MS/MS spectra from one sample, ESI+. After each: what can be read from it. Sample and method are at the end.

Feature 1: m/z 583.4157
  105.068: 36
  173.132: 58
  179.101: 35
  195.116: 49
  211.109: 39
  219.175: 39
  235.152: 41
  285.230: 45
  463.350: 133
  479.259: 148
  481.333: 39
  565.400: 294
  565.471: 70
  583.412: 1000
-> Low-mass fragments fit 173.132 C13H17+. Retention time: 3.7 min.

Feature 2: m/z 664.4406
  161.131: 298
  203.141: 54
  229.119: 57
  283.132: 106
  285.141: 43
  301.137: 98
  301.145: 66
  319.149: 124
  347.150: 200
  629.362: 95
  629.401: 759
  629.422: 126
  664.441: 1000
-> Tentative composition C37H62NO9+. Retention time: 3.7 min.

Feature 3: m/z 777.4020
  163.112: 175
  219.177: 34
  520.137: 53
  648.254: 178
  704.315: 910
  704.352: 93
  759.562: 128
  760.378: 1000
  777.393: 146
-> Precursor loses NH3 to 760.378. Low-mass fragments fit 163.112 C11H15O+. Retention time: 3.8 min.

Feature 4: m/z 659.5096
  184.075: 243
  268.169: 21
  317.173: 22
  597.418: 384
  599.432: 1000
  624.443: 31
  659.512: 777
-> A weak lead: SM 31:2;O2, C36H71N2O6P, [M+H]+. A better scan would help confirm this. Retention time: 4.2 min.
Peaks: 659.512 = C36H72N2O6P+ (precursor) | 599.432 = C33H62NO6P+• | 184.075 = C12H10NO+

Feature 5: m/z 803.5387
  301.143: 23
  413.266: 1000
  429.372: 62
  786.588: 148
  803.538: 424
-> Tentative composition C48H76NaO8+. A better scan would help confirm this. Retention time: 4.2 min.

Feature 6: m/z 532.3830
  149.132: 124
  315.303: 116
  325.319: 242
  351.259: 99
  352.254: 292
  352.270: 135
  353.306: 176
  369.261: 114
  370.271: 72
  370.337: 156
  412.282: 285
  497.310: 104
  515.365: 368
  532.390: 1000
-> Low-mass fragments fit 149.132 C11H17+. Retention time: 4.3 min.

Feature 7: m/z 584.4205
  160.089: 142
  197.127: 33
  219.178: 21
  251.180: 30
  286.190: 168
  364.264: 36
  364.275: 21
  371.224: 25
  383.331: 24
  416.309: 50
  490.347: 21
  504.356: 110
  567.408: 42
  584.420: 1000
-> Ranked ion formulas (unconfirmed): C38H54N3O2+ (84% of fragment height). Retention time: 4.4 min.

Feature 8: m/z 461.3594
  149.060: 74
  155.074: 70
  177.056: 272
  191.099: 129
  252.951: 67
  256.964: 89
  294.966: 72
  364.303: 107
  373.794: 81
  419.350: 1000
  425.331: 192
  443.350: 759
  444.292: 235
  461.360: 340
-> Tentative composition C29H49O4+. A better scan would help confirm this. Retention time: 4.5 min.
Peaks: 461.360 = C29H49O4+ (precursor) | 443.350 = C29H47O3+ (H2O lost) | 419.350 = C27H47O3+ (C2H2O lost) | 149.060 = C9H9O2+

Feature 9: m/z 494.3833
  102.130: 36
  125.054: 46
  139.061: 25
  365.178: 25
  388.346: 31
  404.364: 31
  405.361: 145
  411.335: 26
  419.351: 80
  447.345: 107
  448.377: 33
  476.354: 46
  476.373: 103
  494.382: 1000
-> Tentative composition C29H52NO5+. Retention time: 4.5 min.
Peaks: 494.382 = C29H52NO5+ (precursor) | 476.373 = C29H50NO4+ (H2O lost) | 448.377 = C28H50NO3+ (CH2O2 lost) | 447.345 = C28H47O4+ (CH5NO lost) | 419.351 = C27H47O3+ (C2H5NO2 lost) | 405.361 = C26H47NO2+• | 404.364 = C27H48O2+• | 139.061 = C4H11O5+

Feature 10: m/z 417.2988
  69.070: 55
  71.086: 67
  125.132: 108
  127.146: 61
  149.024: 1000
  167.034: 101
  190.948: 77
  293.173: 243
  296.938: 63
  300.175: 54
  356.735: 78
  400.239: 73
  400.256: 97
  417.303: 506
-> Low-mass fragments fit 125.132 C9H17+, 71.086 C5H11+, 69.070 C5H9+. Ranked ion formulas (unconfirmed): C26H41O4+ (35% of fragment height). Retention time: 4.6 min.

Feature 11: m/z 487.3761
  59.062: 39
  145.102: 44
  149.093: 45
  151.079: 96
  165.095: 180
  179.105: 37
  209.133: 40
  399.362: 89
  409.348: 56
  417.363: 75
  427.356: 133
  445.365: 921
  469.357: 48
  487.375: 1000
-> Tentative composition C31H51O4+. A better scan would help confirm this. Retention time: 4.6 min.
Peaks: 487.375 = C31H51O4+ (precursor) | 445.365 = C29H49O3+ (C2H2O lost) | 427.356 = C29H47O2+ (C2H4O2 lost) | 409.348 = C29H45O+ (C2H6O3 lost) | 399.362 = C28H47O+ (C3H4O3 lost) | 209.133 = C16H17+ | 145.102 = C11H13+

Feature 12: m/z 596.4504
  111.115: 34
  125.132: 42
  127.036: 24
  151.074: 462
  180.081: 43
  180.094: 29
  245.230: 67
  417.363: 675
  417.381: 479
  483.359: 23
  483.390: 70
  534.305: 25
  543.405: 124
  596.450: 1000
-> Ion formula C34H62NO7+; adduct and structure open. A better scan would help confirm this. Retention time: 4.7 min.

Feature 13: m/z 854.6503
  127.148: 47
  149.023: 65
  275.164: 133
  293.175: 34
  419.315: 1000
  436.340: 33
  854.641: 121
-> Ion C52H88NO8+, likely [2M+NH4]+ of C26H42O4; structure open. This ion alone may not settle the call. Retention time: 5.0 min.
Peaks: 854.641 = C52H88NO8+ (precursor) | 419.315 = C26H43O4+ | 275.164 = C17H23O3+ | 149.023 = C8H5O3+ | 127.148 = C9H19+

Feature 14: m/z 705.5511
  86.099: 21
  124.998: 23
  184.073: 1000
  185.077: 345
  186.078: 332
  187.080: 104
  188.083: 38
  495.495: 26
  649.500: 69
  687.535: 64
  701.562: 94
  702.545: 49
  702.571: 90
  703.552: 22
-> A weak lead: SM 33:1;O3, C38H77N2O7P, [M+H]+. Retention time: 5.3 min.
Peaks: 184.073 = C5H15NO4P+

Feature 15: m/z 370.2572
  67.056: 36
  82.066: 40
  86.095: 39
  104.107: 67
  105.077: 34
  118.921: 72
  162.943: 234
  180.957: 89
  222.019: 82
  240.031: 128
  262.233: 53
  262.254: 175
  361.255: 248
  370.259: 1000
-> Low-mass fragments fit 104.107 C5H14NO+. Commonly read as 104.107 (choline), though other structures fit. Retention time: 5.3 min.

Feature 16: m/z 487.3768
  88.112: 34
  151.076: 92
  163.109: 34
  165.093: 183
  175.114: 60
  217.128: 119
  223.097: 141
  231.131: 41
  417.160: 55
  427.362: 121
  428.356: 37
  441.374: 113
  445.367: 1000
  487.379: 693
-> Tentative composition C31H51O4+. A better scan would help confirm this. Retention time: 5.3 min.
Peaks: 487.379 = C31H51O4+ (precursor) | 445.367 = C29H49O3+ (C2H2O lost) | 441.374 = C30H49O2+ (CH2O2 lost) | 223.097 = C12H15O4+

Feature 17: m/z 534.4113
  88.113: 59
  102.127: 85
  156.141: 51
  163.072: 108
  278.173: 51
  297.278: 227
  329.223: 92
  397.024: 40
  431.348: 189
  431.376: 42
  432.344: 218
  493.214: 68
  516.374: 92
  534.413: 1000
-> Low-mass fragments fit 102.127 C6H16N+, 88.113 C5H14N+. Retention time: 5.4 min.

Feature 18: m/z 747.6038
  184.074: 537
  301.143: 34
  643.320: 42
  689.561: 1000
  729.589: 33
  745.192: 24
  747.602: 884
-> A weak lead: SM 36:1;O3, C41H83N2O7P, [M+H]+. A better scan would help confirm this. Retention time: 5.5 min.
Peaks: 747.602 = C41H84N2O7P+ (precursor) | 689.561 = C38H78N2O6P+ (C3H6O lost) | 184.074 = C5H15NO4P+

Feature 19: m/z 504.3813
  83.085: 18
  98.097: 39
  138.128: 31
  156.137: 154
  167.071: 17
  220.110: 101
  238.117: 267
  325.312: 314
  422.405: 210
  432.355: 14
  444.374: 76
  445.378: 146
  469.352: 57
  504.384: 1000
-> Low-mass fragments fit 167.071 C9H11O3+, 138.128 C9H16N+, 98.097 C6H12N+, 83.085 C6H11+. Retention time: 5.7 min.

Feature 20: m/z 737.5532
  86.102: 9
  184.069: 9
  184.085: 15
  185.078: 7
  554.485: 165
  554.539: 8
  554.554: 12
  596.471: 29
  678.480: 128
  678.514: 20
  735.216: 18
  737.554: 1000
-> Ion C40H79N2NaO6P+, likely [M+Na]+ of C40H79N2O6P; structure open. Retention time: 5.7 min.
Peaks: 737.554 = C40H79N2NaO6P+ (precursor) | 678.480 = C37H70NNaO6P+ (C3H9N lost)

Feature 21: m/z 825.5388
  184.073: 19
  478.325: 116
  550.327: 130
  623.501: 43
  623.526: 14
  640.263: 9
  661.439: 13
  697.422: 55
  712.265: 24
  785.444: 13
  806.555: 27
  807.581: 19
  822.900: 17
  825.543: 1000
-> Tentative composition C47H79NaO8P+. This ion alone may not settle the call. Retention time: 6.1 min.

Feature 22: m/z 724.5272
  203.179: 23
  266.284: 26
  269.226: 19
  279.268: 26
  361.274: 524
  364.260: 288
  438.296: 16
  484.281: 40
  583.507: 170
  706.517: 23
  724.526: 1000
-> A weak lead: PE O-36:5, C41H74NO7P, [M+H]+. Retention time: 6.8 min.
Peaks: 724.526 = C41H75NO7P+ (precursor) | 706.517 = C41H73NO6P+ (H2O lost) | 583.507 = C39H67O3+ | 484.281 = C25H43NO6P+ | 364.260 = C18H39NO4P+ | 361.274 = C23H37O3+ | 279.268 = C19H35O+ | 266.284 = C18H36N+ | 203.179 = C15H23+

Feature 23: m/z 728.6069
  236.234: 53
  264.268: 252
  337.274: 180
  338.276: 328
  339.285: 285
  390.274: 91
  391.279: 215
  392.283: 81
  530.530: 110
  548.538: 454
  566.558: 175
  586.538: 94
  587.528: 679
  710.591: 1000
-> Tentative composition C42H82NO8+. A better scan would help confirm this. Retention time: 6.8 min.
Peaks: 710.591 = C42H80NO7+ (H2O lost) | 586.538 = C35H72NO5+ | 548.538 = C36H70NO2+ | 530.530 = C36H68NO+ | 337.274 = C21H37O3+ | 264.268 = C18H34N+

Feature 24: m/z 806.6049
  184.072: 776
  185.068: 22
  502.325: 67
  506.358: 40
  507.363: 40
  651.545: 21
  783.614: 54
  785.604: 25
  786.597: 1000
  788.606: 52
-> Tentative composition C47H85NO7P+. This ion alone may not settle the call. Retention time: 6.8 min.

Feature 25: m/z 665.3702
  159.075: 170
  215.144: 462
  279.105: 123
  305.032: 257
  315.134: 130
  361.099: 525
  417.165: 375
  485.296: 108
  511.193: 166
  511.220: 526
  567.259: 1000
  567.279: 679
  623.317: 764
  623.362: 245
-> Precursor loses C2H2O to 623.362. Low-mass fragments fit 159.075 C6H11N2O3+. Retention time: 7.4 min.

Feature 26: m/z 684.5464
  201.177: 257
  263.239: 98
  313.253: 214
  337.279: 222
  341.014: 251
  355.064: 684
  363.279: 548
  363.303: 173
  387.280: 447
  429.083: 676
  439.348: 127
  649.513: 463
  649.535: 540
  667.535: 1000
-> Precursor loses H2O + NH3 to 649.513. Retention time: 7.4 min.

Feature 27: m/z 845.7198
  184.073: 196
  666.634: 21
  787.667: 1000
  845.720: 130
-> Tentative composition C48H97N2O9+. This ion alone may not settle the call. Retention time: 7.7 min.
Peaks: 845.720 = C48H97N2O9+ (precursor) | 787.667 = C46H91O9+ (C2H6N2 lost) | 184.073 = C9H12O4+•

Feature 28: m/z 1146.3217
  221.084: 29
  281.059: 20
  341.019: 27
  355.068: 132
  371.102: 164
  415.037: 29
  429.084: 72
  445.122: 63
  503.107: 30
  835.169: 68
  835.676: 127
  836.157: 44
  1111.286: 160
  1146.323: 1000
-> Reads as siloxane background ion. A better scan would help confirm this. Retention time: 8.1 min.

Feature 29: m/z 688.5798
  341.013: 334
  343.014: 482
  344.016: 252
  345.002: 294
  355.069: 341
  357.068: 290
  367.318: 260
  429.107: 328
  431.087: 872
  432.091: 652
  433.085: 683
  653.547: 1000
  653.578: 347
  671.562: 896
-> Tentative composition C41H79NNaO5+. This ion alone may not settle the call. Retention time: 8.2 min.

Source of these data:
Source: Homo sapiens
Clinical group: control
Material: plasma
Project: Metabolomics Workbench ST000663 - GNPS - Metabolic Syndrome Plasma Lipidomics
Keywords: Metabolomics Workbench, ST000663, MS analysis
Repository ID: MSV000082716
